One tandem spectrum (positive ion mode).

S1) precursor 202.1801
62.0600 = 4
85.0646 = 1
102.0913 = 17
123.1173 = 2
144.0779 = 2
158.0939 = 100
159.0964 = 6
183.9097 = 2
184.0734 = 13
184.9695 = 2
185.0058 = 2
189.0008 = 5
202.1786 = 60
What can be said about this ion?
The ion is C11H24NO2+. Retention 138 s.

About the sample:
Sample origin: Mus musculus
Mass spectrometer: Q Exactive HF
Sample: material: pancreatic islets
Title: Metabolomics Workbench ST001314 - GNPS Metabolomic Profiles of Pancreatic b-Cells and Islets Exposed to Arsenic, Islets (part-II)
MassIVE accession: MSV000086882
